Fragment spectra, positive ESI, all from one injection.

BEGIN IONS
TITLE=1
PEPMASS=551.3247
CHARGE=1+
98.0605 84 C5H8NO+
164.1071 100 C10H14NO+
551.3229 38 C31H43N4O5+ (precursor)
END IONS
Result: Best ion formula, uncertain: C31H43N4O5+. Class: Carboxylic acids and derivatives. tR 317 s.

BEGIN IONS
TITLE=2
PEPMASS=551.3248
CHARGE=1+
63.9168 4
86.0972 5 C5H12N+
98.0605 70 C5H8NO+
131.9391 5
152.0021 5
164.1070 100 C10H14NO+
176.0831 5
217.7691 5
240.0933 5
500.9202 5
551.3201 38 C31H43N4O5+ (precursor)
END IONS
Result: Best ion formula, uncertain: C31H43N4O5+. tR 320 s.

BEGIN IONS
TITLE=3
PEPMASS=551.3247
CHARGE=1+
98.0605 77 C5H8NO+
164.1071 100 C10H14NO+
551.3220 40 C31H43N4O5+ (precursor)
END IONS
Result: Best ion formula, uncertain: C31H43N4O5+. tR 318 s.

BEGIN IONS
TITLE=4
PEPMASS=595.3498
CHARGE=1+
58.0659 2 C3H8N+
60.0816 5 C3H10N+
86.0969 10 C5H12N+
116.8504 2
131.0495 3 C9H7O+
202.1269 3
207.1494 3 C12H19N2O+
242.1176 2 C15H16NO2+
248.1280 4 C14H18NO3+
316.8267 3
372.2697 2 C27H34N+
536.2764 26 C30H38N3O6+ (loss of C3H9N)
567.3550 43 C32H47N4O5+ (loss of CO)
595.3492 100 C33H47N4O6+ (precursor)
END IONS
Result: Best ion formula, uncertain: C33H47N4O6+. tR 309 s.

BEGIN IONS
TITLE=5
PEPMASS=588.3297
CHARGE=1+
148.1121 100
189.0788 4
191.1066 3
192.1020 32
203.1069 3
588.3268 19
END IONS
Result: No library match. Tentative formulas, best first: C29H51NO9P+, score 0.40. Small ions: 148.1121 C10H14N+. tR 324 s.

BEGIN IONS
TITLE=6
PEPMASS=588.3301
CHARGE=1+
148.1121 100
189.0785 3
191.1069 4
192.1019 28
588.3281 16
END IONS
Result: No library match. Tentative formulas, best first: C29H51NO9P+, score 0.63. Top candidate: [M+H]+ of C29H50NO9P. Assuming C29H51NO9P+: fragment formulas: 192.1019 C11H14NO2+, 148.1121 C10H14N+. tR 322 s.

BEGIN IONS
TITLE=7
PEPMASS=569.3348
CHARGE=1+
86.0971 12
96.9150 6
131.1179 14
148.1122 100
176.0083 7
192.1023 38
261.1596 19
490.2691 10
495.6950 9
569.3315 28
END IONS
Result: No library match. No formula scored well. Small ions: 148.1122 C10H14N+, 86.0971 C5H12N+. tR 307 s.

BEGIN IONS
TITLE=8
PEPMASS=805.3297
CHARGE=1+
166.0862 57 C9H12NO2+
481.1595 42
499.1720 30 C25H27N2O9+
501.1880 22 C25H29N2O9+
520.2100 22
531.1968 36 C26H31N2O10+
616.2308 22
628.2315 27
630.2452 46 C34H36N3O9+
634.2408 41
646.2377 25 C34H36N3O10+
648.2579 20
664.2493 100 C34H38N3O11+
666.2646 44 C34H40N3O11+
END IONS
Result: Tentatively Ep-PxB-5, C=CC1=C(C)C(=Cc2[nH]c(C3c4[nH]c(Cc5[nH]c(C=O)c(C)c5CCOC5OC(CO)C(O)C(O)C5O)c(C)c4C(=O)C3C(=O)OC)c(CCC(=O)O)c2C)NC1=O or a related isomer (C41H48N4O13, [M+H]+). A better scan would help confirm this. tR 310 s.
Structure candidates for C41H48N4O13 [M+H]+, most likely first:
- Ep-PxB-5, C=CC1=C(C)C(=Cc2[nH]c(C3c4[nH]c(Cc5[nH]c(C=O)c(C)c5CCOC5OC(CO)C(O)C(O)C5O)c(C)c4C(=O)C3C(=O)OC)c(CCC(=O)O)c2C)NC1=O, p=0.55
- other, p=0.45

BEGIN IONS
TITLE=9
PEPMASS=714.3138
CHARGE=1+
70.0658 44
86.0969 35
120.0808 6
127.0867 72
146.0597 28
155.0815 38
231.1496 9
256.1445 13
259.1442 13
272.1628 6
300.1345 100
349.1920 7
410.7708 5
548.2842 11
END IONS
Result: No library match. No formula scored well. Small ions: 127.0867 C6H11N2O+, 120.0808 C8H10N+, 86.0969 C5H12N+, 70.0658 C4H8N+. Often a marker: 86.0969 (leucine or isoleucine immonium), 70.0658 (proline immonium); isomers are possible. tR 311 s.

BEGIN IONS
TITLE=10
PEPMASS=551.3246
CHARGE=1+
58.0659 4 C3H8N+
98.0604 78 C5H8NO+
164.1070 100 C10H14NO+
551.3237 38 C31H43N4O5+ (precursor)
END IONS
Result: Best ion formula, uncertain: C31H43N4O5+. tR 316 s.

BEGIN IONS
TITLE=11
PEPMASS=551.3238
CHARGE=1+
86.0970 4
98.0605 29 C5H8NO+
164.1070 100 C10H14NO+
551.3234 25 C31H43N4O5+ (precursor)
END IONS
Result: Best ion formula, uncertain: C31H43N4O5+. Class: Carboxylic acids and derivatives. tR 308 s.

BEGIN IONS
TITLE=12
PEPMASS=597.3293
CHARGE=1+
58.0659 8 C3H8N+
97.9318 3
148.1122 46 C10H14N+
164.1070 79 C10H14NO+
174.0914 100 C11H12NO+
264.1168 3
285.1598 5 C17H21N2O2+
432.2168 4
END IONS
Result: Ion C32H45N4O7+, likely [M+H]+ of C32H44N4O7; structure open. A better scan would help confirm this. tR 303 s.

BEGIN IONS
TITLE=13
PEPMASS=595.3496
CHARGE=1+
60.0815 6 C3H10N+
86.0970 12 C5H12N+
131.0497 3 C9H7O+
148.1121 3 C10H14N+
190.1231 4 C12H16NO+
207.1493 9 C12H19N2O+
236.1276 3 C13H18NO3+
248.1287 4 C14H18NO3+
423.1920 3 C24H27N2O5+
480.2890 3
508.2840 3
536.2755 29 C30H38N3O6+ (loss of C3H9N)
567.3539 52 C32H47N4O5+ (loss of CO)
595.3490 100 C33H47N4O6+ (precursor)
END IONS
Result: Best ion formula, uncertain: C33H47N4O6+. tR 308 s.

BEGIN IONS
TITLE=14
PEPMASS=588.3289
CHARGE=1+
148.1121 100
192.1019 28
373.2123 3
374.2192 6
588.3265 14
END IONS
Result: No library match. Tentative formulas, best first: C29H51NO9P+, score 0.71; C31H46N3O8+, score 0.24. Top candidate: [M+H]+ of C29H50NO9P. Assuming C29H51NO9P+: main product ions: 192.1019 C11H14NO2+, 148.1121 C10H14N+. tR 311 s.

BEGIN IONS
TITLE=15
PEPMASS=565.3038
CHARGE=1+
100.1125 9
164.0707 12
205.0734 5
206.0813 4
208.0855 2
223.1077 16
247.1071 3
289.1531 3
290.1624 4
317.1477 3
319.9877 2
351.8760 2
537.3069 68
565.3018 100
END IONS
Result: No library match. No formula scored well. Neutral losses: CO to 537.3069. Small ions: 100.1125 C6H14N+. tR 320 s.

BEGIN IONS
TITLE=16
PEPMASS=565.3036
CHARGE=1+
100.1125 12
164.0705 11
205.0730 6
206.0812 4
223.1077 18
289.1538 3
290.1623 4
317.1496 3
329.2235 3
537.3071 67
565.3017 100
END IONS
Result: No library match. No formula scored well. Neutral losses: CO to 537.3071. Small ions: 100.1125 C6H14N+. tR 319 s.

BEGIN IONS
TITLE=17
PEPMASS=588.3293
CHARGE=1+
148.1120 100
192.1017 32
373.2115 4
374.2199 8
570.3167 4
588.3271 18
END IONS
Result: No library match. Tentative formulas, best first: C29H51NO9P+, score 0.71; C31H46N3O8+, score 0.25. Top candidate: [M+H]+ of C29H50NO9P. Assuming C29H51NO9P+: fragments: 570.3167 C29H49NO8P+, 192.1017 C11H14NO2+, 148.1120 C10H14N+. tR 313 s.

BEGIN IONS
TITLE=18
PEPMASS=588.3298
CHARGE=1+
51.0280 3
55.0679 4
97.1362 5
133.0861 5
148.1120 100 C10H14N+
192.1015 26 C11H14NO2+
201.1128 5
218.9977 5
407.4648 5
420.7920 5
588.3259 18 C32H42N7O4+ (precursor)
END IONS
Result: Best ion formula, uncertain: C32H42N7O4+. tR 324 s.

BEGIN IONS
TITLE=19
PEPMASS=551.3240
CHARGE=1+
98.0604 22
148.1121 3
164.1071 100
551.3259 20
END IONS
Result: Best ion formula, uncertain: C30H47O9+. A better scan would help confirm this. Some main peaks are unassigned, so the spectrum may be mixed. tR 312 s.

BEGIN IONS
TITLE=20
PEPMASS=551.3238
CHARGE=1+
98.0605 28 C5H8NO+
164.1071 100 C10H14NO+
551.3233 28 C31H43N4O5+ (precursor)
END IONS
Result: Best ion formula, uncertain: C31H43N4O5+. Class: Carboxylic acids and derivatives. tR 311 s.

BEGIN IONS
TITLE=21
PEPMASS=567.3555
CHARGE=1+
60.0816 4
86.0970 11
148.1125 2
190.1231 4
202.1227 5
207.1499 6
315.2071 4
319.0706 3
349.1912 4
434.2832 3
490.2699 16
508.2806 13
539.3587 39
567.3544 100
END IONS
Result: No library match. No formula scored well. Neutral losses: CO to 539.3587, C3H9N to 508.2806. Small ions: 148.1125 C10H14N+, 86.0970 C5H12N+, 60.0816 C3H10N+. Often a marker: 86.0970 (leucine or isoleucine immonium); isomers are possible. tR 302 s.

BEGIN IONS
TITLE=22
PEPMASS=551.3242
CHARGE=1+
98.0605 29 C5H8NO+
164.1070 100 C10H14NO+
551.3227 27 C31H43N4O5+ (precursor)
END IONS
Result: Best ion formula, uncertain: C31H43N4O5+. tR 310 s.

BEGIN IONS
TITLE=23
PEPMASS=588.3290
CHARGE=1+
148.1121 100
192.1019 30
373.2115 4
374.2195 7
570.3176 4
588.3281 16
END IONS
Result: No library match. Tentative formulas, best first: C29H51NO9P+, score 0.70; C31H46N3O8+, score 0.25. Top candidate: [M+H]+ of C29H50NO9P. Assuming C29H51NO9P+: main product ions: 570.3176 C29H49NO8P+, 192.1019 C11H14NO2+, 148.1121 C10H14N+. tR 312 s.

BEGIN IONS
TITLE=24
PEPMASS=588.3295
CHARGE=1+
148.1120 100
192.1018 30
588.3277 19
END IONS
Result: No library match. Tentative formulas, best first: C29H51NO9P+, score 0.45; C31H46N3O8+, score 0.09. Small ions: 148.1120 C10H14N+. tR 323 s.

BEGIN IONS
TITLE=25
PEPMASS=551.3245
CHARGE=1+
98.0604 92 C5H8NO+
164.1070 100 C10H14NO+
551.3227 41 C31H43N4O5+ (precursor)
END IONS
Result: Best ion formula, uncertain: C31H43N4O5+. Class: Carboxylic acids and derivatives. tR 317 s.

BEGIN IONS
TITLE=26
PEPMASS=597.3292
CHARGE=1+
58.0659 4
86.0970 13 C5H12N+
148.1121 82 C10H14N+
164.1069 17 C10H14NO+
174.0914 100 C11H12NO+
192.1018 19 C11H14NO2+
295.1656 7 C15H23N2O4+
307.1640 3
358.2121 5 C20H28N3O3+
404.2168 7 C21H30N3O5+
432.2124 3
536.2763 10 C30H38N3O6+ (loss of C2H7NO)
597.3285 12 C32H45N4O7+ (precursor)
END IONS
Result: Ion C32H45N4O7+, likely [M+H]+ of C32H44N4O7; structure open. Class: Carboxylic acids and derivatives. A better scan would help confirm this. tR 313 s.

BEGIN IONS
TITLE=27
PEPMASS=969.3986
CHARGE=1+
309.1228 13 C18H17N2O3+
327.1331 37 C18H19N2O4+
359.1589 11 C19H23N2O5+
369.1446 18 C20H21N2O5+
371.1596 14 C20H23N2O5+
416.1957 7 C25H26N3O3+
432.1934 16
448.1859 28 C25H26N3O5+
460.1872 54 C26H26N3O5+
480.2128 43 C26H30N3O6+
492.2125 100 C27H30N3O6+
613.2653 48
627.2845 7
645.2881 23
END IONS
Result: Ion C47H61N4O18+, likely [M+H]+ of C47H60N4O18; structure open. Class: Tetrapyrroles and derivatives. tR 302 s.
Structure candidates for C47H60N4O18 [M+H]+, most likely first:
- C=CC1=C(C)C(Cc2[nH]c(C3c4[nH]c(Cc5[nH]c(C=O)c(C)c5CCOC5OC(COC6OC(CO)C(O)C(O)C6O)C(O)C(O)C5O)c(C)c4C(=O)C3C(=O)OC)c(CCC(=O)O)c2C)NC1=O (in silico), p=0.04
- C=CC1=C(C)C(Cc2[nH]c(C3c4[nH]c(Cc5[nH]c(C=O)c(C)c5CCOC5OC(CO)C(O)C(O)C5OC5OC(CO)C(O)C(O)C5O)c(C)c4C(=O)C3C(=O)OC)c(CCC(=O)O)c2C)NC1=O (in silico), p=0.03
- C=CC1=C(C)C(Cc2[nH]c(C3c4[nH]c(Cc5[nH]c(C=O)c(C)c5CCOC5OC(CO)C(O)C(O)C5O)c(C)c4C(=O)C3C(=O)OC)c(CCC(=O)OC3OC(CO)C(O)C(O)C3O)c2C)NC1=O (in silico), p=0.03
- other, p=0.90

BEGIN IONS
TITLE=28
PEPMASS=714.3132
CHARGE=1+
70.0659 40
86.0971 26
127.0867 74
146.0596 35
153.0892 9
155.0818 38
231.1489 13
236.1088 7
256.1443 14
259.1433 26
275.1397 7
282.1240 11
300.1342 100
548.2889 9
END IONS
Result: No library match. No formula scored well. Small ions: 155.0818 C7H11N2O2+, 86.0971 C5H12N+, 70.0659 C4H8N+. Often a marker: 86.0971 (leucine or isoleucine immonium), 70.0659 (proline immonium); isomers are possible. tR 311 s.

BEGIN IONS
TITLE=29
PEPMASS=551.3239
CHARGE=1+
98.0605 30 C5H8NO+
164.1071 100 C10H14NO+
551.3229 28 C31H43N4O5+ (precursor)
END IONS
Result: Best ion formula, uncertain: C31H43N4O5+. Class: Carboxylic acids and derivatives. tR 311 s.

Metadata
Species: Aglaonema commutatum
MS platform: Orbitrap Fusion
Run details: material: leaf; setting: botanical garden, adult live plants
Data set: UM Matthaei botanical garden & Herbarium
